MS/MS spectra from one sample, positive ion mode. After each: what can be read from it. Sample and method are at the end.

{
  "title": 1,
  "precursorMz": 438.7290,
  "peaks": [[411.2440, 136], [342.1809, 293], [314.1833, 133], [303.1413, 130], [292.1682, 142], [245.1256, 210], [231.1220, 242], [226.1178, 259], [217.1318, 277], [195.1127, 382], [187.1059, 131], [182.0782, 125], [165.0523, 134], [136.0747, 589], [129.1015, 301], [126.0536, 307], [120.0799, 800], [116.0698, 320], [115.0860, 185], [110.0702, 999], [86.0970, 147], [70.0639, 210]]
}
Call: By mass alone: 116.0698 C5H10NO2+, 115.0860 C5H11N2O+, 86.0970 C5H12N+, 70.0639 C4H8N+. Commonly read as 70.0639 (proline immonium), though other structures fit. Observed at 3.3 min.

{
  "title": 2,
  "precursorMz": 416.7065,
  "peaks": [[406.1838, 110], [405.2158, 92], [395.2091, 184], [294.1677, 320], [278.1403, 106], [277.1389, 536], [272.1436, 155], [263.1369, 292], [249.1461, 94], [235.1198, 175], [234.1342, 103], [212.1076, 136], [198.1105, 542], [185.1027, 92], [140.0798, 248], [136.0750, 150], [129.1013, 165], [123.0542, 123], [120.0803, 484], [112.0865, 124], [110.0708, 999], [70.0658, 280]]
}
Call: By mass alone: 70.0658 C4H8N+. Commonly read as 70.0658 (proline immonium), though other structures fit. Observed at 3.4 min.

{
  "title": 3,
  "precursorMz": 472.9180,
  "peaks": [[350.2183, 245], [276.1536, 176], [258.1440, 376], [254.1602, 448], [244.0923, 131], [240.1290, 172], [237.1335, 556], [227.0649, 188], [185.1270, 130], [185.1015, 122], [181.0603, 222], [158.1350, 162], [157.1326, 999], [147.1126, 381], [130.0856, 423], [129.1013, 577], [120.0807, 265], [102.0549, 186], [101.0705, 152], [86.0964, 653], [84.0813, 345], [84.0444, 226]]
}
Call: By mass alone: 102.0549 C4H8NO2+, 101.0705 C4H9N2O+, 86.0964 C5H12N+, 84.0813 C5H10N+. Commonly read as 86.0964 (leucine or isoleucine immonium), 84.0813 (lysine or pipecolate immonium), though other structures fit. Observed at 3.3 min.

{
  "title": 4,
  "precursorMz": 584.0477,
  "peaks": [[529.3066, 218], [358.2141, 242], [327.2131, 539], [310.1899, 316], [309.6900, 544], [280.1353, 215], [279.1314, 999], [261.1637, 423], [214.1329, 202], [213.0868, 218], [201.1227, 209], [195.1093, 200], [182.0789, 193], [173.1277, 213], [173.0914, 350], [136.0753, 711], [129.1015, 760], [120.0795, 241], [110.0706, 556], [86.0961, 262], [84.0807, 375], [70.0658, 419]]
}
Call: By mass alone: 86.0961 C5H12N+, 84.0807 C5H10N+, 70.0658 C4H8N+. Commonly read as 86.0961 (leucine or isoleucine immonium), 84.0807 (lysine or pipecolate immonium), 70.0658 (proline immonium), though other structures fit. Observed at 3.4 min.

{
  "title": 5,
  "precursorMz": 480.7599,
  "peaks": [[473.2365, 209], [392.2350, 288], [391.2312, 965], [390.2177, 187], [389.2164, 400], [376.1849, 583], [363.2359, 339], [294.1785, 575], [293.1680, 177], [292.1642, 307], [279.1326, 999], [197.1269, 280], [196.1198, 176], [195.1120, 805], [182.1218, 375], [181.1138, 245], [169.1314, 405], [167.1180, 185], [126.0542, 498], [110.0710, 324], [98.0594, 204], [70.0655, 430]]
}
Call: By mass alone: 70.0655 C4H8N+. Commonly read as 70.0655 (proline immonium), though other structures fit. Observed at 3.4 min.

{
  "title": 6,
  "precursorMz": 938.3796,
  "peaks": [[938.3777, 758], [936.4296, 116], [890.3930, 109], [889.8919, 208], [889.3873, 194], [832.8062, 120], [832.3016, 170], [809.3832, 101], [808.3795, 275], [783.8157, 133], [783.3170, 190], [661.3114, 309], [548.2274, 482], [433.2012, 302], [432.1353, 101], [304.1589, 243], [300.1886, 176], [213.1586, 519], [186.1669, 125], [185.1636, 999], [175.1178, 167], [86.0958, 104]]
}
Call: By mass alone: 86.0958 C5H12N+. Observed at 3.4 min.

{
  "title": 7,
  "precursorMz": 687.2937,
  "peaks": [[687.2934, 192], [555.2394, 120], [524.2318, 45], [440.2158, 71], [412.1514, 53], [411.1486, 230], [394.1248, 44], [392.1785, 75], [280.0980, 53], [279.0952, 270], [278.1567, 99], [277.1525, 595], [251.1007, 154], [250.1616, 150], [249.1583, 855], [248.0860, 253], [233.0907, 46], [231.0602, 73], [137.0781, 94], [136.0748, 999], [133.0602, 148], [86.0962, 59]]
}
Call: By mass alone: 86.0962 C5H12N+. Observed at 3.3 min.

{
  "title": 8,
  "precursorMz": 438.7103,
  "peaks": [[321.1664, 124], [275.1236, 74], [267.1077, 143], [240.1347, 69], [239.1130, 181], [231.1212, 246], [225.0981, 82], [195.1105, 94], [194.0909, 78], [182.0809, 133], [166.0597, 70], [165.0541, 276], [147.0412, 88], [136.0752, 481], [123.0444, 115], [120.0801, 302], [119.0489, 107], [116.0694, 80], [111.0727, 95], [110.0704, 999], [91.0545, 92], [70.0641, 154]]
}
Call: By mass alone: 116.0694 C5H10NO2+, 70.0641 C4H8N+. Commonly read as 70.0641 (proline immonium), though other structures fit. Observed at 3.4 min.

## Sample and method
Organism or sample type: Homo sapiens
Acquired on: maXis
Extract: methanol
Material: saliva
Time: time point 5
Study: SEED - Saliva Metabolomics
Accession: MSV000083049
